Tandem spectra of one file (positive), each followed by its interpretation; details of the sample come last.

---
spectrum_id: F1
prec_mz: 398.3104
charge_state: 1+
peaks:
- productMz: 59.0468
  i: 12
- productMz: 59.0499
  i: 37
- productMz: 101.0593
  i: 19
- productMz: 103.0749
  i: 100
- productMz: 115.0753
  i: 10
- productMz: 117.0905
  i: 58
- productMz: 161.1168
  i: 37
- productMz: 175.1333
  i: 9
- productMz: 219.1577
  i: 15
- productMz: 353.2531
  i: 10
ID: Likely formula C19H40O7 ([M+NH4]+, ion C19H44NO7+). Likely class: Organooxygen compounds. Confidence 0.81. RT = 311 s.
Peak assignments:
59.0499 = C3H7O+
101.0593 = C5H9O2+
103.0749 = C5H11O2+
115.0753 = C6H11O2+
117.0905 = C6H13O2+
161.1168 = C8H17O3+
353.2531 = C17H37O7+ loss of C2H7N

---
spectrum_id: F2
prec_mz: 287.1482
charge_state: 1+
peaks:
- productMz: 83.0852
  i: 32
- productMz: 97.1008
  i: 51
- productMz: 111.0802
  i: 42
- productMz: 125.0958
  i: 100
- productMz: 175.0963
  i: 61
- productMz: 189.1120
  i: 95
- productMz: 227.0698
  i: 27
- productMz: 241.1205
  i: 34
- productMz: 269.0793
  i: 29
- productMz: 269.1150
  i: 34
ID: Ion formula probably C14H23O6+. Confidence 0.80. RT = 327 s.
Peak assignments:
83.0852 = C6H11+
97.1008 = C7H13+
111.0802 = C7H11O+
125.0958 = C8H13O+
175.0963 = C8H15O4+
189.1120 = C9H17O4+ loss of C5H6O2

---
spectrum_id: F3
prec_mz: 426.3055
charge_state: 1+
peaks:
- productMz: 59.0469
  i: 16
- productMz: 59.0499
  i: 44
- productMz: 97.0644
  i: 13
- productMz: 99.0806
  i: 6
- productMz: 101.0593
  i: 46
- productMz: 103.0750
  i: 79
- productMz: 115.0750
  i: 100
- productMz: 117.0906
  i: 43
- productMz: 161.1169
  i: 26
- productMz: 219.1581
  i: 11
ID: Likely formula C20H40O8 ([M+NH4]+, ion C20H44NO8+). Confidence 0.74. RT = 360 s.
Peak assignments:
59.0499 = C3H7O+
97.0644 = C6H9O+
99.0806 = C6H11O+
101.0593 = C5H9O2+
103.0750 = C5H11O2+
115.0750 = C6H11O2+
117.0906 = C6H13O2+
161.1169 = C8H17O3+
219.1581 = C11H23O4+

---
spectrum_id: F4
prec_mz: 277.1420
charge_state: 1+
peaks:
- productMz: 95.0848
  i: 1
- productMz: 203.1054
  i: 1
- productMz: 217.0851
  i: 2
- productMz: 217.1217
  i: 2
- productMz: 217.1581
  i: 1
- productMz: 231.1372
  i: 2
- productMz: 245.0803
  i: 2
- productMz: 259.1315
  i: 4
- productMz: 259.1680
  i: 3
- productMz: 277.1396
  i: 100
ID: Neutral losses: H2O to 259.1315, CH2O2 to 231.1372, C2H4O2 to 217.1217. By mass alone: 95.0848 C7H11+. No formula scored well. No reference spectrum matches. RT = 367 s

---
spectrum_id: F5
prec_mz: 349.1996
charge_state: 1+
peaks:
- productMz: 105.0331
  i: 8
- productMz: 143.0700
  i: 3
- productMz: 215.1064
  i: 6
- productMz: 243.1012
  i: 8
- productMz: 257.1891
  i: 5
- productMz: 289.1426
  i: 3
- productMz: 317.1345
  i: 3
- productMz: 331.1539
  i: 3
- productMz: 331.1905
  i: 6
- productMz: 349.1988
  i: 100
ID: Likely formula C20H28O5 ([M+H]+, ion C20H29O5+). Confidence 0.86. RT = 379 s.
Peak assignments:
105.0331 = C7H5O+
143.0700 = C7H11O3+
215.1064 = C14H15O2+
257.1891 = C18H25O+ loss of C2H4O4
289.1426 = C17H21O4+ loss of C3H8O
349.1988 = C20H29O5+ (precursor)

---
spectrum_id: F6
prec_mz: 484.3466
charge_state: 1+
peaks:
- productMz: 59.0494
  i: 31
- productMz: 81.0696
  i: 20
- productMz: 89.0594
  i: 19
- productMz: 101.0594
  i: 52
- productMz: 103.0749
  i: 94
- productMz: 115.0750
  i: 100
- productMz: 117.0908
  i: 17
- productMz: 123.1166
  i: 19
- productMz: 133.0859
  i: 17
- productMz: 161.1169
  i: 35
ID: Likely formula C23H46O9 ([M+NH4]+, ion C23H50NO9+). Confidence 0.71. RT = 407 s.
Peak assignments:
59.0494 = C3H7O+
81.0696 = C6H9+
89.0594 = C4H9O2+
101.0594 = C5H9O2+
103.0749 = C5H11O2+
115.0750 = C6H11O2+
117.0908 = C6H13O2+
123.1166 = C9H15+
133.0859 = C6H13O3+
161.1169 = C8H17O3+

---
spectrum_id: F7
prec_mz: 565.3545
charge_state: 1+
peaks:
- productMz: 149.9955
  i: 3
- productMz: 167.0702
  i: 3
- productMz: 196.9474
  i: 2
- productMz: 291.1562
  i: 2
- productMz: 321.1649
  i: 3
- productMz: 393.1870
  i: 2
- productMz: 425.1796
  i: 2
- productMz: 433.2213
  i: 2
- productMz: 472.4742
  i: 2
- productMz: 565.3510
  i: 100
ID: Ion formula C26H54NaO11+; adduct and structure open. This ion alone may not settle the call. RT = 452 s

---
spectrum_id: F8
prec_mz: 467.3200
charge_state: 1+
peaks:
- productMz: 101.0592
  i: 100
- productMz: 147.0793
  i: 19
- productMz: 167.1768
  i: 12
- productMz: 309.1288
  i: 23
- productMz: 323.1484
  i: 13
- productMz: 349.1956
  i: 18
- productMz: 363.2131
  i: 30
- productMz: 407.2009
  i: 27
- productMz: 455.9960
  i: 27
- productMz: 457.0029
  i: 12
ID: Ion formula C23H47O9+; adduct and structure open. A better scan would help confirm this. RT = 481 s

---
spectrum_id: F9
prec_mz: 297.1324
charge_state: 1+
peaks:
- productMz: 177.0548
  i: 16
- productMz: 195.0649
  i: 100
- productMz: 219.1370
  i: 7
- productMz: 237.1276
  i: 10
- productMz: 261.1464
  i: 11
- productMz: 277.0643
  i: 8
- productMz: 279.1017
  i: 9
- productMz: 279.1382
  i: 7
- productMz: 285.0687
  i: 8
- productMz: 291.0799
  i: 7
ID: Ion formula probably C15H21O6+. Confidence 0.59. RT = 503 s.
Peak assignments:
177.0548 = C10H9O3+
195.0649 = C10H11O4+
219.1370 = C14H19O2+ loss of CH2O4

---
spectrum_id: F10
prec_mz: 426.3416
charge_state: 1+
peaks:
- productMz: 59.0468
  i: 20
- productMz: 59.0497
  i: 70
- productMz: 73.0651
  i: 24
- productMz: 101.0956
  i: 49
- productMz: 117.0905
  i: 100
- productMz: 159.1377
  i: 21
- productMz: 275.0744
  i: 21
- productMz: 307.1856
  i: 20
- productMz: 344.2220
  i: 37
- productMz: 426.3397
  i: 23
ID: Likely formula C21H44O7 ([M+NH4]+, ion C21H48NO7+). Likely class: Organooxygen compounds. A better scan would help confirm this. Confidence 0.89. RT = 509 s.
Peak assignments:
59.0497 = C3H7O+
73.0651 = C4H9O+
101.0956 = C6H13O+
117.0905 = C6H13O2+
159.1377 = C9H19O2+
426.3397 = C21H48NO7+ (precursor)

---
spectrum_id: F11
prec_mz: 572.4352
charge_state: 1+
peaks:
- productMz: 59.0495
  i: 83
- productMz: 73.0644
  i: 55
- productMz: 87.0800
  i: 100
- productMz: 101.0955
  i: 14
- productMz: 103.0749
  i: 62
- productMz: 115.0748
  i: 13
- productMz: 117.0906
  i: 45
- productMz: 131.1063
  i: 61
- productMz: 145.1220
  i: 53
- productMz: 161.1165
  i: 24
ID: Likely formula C28H58O10 ([M+NH4]+, ion C28H62NO10+). Likely class: Organooxygen compounds. Confidence 0.76. RT = 531 s.
Peak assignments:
59.0495 = C3H7O+
73.0644 = C4H9O+
87.0800 = C5H11O+
101.0955 = C6H13O+
103.0749 = C5H11O2+
115.0748 = C6H11O2+
117.0906 = C6H13O2+
131.1063 = C7H15O2+
145.1220 = C8H17O2+
161.1165 = C8H17O3+

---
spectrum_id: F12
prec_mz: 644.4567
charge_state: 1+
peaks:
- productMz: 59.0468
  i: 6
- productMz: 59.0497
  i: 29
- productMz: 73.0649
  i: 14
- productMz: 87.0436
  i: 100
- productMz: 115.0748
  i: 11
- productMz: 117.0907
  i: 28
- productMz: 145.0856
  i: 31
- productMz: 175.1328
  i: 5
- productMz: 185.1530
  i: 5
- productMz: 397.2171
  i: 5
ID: Likely formula C31H62O12 ([M+NH4]+, ion C31H66NO12+). Confidence 0.84. RT = 546 s.
Peak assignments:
59.0497 = C3H7O+
73.0649 = C4H9O+
87.0436 = C4H7O2+
115.0748 = C6H11O2+
117.0907 = C6H13O2+
145.0856 = C7H13O3+
175.1328 = C9H19O3+
185.1530 = C11H21O2+

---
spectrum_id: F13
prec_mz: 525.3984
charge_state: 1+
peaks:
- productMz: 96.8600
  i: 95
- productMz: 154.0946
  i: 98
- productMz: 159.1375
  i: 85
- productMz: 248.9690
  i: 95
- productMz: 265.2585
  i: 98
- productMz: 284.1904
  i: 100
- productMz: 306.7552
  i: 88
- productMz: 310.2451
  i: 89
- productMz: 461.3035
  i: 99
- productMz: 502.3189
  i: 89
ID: Ion formula probably C27H57O9+. A better scan would help confirm this. RT = 561 s

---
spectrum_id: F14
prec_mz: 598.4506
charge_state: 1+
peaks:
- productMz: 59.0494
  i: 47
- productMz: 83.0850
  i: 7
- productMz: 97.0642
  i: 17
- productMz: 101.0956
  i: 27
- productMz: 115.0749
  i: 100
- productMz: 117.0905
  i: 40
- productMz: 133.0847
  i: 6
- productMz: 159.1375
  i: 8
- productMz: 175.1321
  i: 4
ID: Likely formula C30H60O10 ([M+NH4]+, ion C30H64NO10+). Likely class: Organooxygen compounds. Confidence 0.87. RT = 587 s.
Peak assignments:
59.0494 = C3H7O+
83.0850 = C6H11+
97.0642 = C6H9O+
101.0956 = C6H13O+
115.0749 = C6H11O2+
117.0905 = C6H13O2+
133.0847 = C6H13O3+
159.1375 = C9H19O2+
175.1321 = C9H19O3+

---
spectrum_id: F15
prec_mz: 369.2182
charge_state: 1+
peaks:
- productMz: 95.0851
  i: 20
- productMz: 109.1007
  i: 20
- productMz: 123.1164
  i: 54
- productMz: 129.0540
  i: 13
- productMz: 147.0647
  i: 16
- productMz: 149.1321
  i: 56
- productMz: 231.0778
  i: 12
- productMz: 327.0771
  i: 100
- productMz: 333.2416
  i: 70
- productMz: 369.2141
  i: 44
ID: Neutral losses: HCl to 333.2416. By mass alone: 149.1321 C11H17+, 147.0647 C6H11O4+, 129.0540 C6H9O3+, 123.1164 C9H15+, 109.1007 C8H13+, 95.0851 C7H11+. No formula scored well. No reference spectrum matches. RT = 630 s

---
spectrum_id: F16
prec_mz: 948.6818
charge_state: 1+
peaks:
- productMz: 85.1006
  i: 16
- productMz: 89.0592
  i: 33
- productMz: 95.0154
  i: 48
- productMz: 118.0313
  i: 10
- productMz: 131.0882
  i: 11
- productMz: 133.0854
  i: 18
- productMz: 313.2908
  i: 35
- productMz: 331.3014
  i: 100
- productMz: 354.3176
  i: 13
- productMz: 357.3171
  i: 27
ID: By mass alone: 133.0854 C6H13O3+, 89.0592 C4H9O2+, 85.1006 C6H13+. Commonly read as 133.0854 (polyethylene glycol unit), 89.0592 (polyethylene glycol unit), though other structures fit. No formula scored well. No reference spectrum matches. RT = 651 s

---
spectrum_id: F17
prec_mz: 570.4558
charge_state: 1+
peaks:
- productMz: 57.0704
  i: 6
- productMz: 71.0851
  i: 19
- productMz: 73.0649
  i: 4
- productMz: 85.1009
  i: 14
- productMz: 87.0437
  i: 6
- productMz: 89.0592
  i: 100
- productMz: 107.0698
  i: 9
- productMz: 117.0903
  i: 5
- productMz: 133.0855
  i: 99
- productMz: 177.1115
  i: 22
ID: [M+NH4]+ of C29H60O9; a weak lead is CCCCCCCCCCCCCOCCOCCOCCOCCOCCOCCOCCOCCO or something close to it. Likely class: Organooxygen compounds. Confidence 0.52. RT = 662 s.
Candidates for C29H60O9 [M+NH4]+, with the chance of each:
CCCCCCCCCCCCCOCCOCCOCCOCCOCCOCCOCCOCCO: 0.26
CC(C)CCCCCCCCCCOCCOCCOCCOCCOCCOCCOCCOCCO: 0.10
other: 0.64
Peak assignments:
57.0704 = C4H9+
71.0851 = C5H11+
73.0649 = C4H9O+
85.1009 = C6H13+
87.0437 = C4H7O2+
89.0592 = C4H9O2+
107.0698 = C4H11O3+
117.0903 = C6H13O2+
133.0855 = C6H13O3+
177.1115 = C8H17O4+

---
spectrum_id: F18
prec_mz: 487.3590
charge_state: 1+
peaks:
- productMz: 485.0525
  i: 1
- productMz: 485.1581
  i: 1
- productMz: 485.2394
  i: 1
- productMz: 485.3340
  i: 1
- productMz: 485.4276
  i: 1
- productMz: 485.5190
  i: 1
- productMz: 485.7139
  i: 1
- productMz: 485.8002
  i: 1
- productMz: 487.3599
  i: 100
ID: Ion formula C25H52NaO7+; adduct and structure open. This ion alone may not settle the call. RT = 669 s

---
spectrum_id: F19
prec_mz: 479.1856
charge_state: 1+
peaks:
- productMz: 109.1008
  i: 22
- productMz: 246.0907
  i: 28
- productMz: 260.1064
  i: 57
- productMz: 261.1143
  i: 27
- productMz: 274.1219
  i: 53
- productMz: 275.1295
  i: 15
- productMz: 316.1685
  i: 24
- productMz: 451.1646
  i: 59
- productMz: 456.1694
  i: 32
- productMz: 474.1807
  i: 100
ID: By mass alone: 109.1008 C8H13+. No formula scored well. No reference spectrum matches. RT = 669 s

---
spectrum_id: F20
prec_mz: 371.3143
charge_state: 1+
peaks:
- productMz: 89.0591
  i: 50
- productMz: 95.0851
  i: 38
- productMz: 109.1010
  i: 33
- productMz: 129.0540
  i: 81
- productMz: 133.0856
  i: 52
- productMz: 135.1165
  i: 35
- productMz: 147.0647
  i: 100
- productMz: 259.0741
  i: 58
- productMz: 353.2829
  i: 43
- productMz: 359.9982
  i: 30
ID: Ion formula probably C22H43O4+. Confidence 0.57. RT = 676 s.
Peak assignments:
95.0851 = C7H11+
109.1010 = C8H13+
129.0540 = C6H9O3+
135.1165 = C10H15+
147.0647 = C6H11O4+

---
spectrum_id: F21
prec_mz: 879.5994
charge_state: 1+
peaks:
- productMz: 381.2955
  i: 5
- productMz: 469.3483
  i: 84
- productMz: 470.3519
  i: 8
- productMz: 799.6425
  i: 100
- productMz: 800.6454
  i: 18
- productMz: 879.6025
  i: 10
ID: Ion formula probably C44H88NaO15+. This ion alone may not settle the call. Some main peaks are unassigned, so the spectrum may be mixed. RT = 677 s

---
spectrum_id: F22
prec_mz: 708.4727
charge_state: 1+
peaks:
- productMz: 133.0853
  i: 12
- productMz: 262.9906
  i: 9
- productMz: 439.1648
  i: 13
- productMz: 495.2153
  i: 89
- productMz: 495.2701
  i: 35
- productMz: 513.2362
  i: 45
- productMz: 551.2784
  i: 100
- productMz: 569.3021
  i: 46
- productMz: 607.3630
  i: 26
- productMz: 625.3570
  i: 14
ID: By mass alone: 133.0853 C6H13O3+. No formula scored well. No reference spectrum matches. RT = 714 s

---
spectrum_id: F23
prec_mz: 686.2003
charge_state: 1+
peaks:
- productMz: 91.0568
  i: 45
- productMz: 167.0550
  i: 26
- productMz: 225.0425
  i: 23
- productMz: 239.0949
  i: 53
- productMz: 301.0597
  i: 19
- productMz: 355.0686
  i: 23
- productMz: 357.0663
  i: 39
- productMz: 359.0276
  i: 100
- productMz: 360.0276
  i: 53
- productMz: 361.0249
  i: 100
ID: No formula scored well. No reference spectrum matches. RT = 719 s

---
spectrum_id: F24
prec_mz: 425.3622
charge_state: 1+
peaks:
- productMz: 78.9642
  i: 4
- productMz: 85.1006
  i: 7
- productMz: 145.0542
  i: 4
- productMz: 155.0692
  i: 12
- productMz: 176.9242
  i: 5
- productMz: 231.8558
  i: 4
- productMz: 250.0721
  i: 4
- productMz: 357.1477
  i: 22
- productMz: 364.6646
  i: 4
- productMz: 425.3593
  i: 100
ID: Ion formula C26H49O4+; adduct and structure open. A better scan would help confirm this. RT = 730 s

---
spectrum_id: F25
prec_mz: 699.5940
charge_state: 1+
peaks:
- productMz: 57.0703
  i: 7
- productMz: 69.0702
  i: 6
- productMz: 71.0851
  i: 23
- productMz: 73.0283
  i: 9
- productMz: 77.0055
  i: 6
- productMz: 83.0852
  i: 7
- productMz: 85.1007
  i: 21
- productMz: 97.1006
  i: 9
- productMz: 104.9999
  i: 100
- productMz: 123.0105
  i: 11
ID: Likely formula C42H82O5S ([M+H]+, ion C42H83O5S+). Likely class: Carboxylic acids and derivatives. Confidence 0.87. RT = 835 s.
Candidates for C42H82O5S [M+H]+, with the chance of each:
octadecyl 3-(3-octadecoxy-3-oxopropyl)sulfinylpropanoate, CCCCCCCCCCCCCCCCCCOC(=O)CCS(=O)CCC(=O)OCCCCCCCCCCCCCCCCCC: 0.30
CC(C)CCCCCCCCCCCCCCCOC(=O)CC[S+]([O-])CCC(=O)OCCCCCCCCCCCCCCCC(C)C (in silico): 0.03
other: 0.67
Peak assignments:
57.0703 = C4H9+
69.0702 = C5H9+
71.0851 = C5H11+
73.0283 = C3H5O2+
77.0055 = C2H5OS+
83.0852 = C6H11+
85.1007 = C6H13+
97.1006 = C7H13+
104.9999 = C3H5O2S+
123.0105 = C3H7O3S+

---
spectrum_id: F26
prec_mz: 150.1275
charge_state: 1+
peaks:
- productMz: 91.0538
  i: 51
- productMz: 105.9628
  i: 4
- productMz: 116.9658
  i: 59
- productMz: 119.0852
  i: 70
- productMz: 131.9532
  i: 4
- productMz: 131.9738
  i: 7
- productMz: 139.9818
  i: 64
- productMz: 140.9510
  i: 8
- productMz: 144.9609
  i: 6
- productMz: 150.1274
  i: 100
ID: Ion formula C10H16N+; adduct and structure open. RT = 853 s

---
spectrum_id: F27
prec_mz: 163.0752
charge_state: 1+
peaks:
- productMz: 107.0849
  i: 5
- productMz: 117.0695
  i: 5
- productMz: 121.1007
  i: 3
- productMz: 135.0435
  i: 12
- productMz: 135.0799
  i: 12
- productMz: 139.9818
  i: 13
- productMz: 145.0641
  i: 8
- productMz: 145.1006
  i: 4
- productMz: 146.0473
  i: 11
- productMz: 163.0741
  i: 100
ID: Ion formula C10H11O2+; adduct and structure open. Confidence 1.00. RT = 945 s.
Peak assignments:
107.0849 = C8H11+ loss of C2O2
117.0695 = C9H9+ loss of CH2O2
135.0435 = C8H7O2+ loss of C2H4
135.0799 = C9H11O+ loss of CO
145.0641 = C10H9O+ loss of H2O
163.0741 = C10H11O2+ (precursor)

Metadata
Source given for the study: environmental samples
Acquired on: LTQ Orbitrap Elite
Preparation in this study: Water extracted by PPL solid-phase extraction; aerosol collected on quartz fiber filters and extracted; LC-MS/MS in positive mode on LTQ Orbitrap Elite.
This injection: latitude and longitude as deposited: 32.54 N, 117.12 W; site: Border Field; material: aerosol; setting: coastal air; method: LC-MS/MS positive mode, LTQ Orbitrap Elite
Dataset: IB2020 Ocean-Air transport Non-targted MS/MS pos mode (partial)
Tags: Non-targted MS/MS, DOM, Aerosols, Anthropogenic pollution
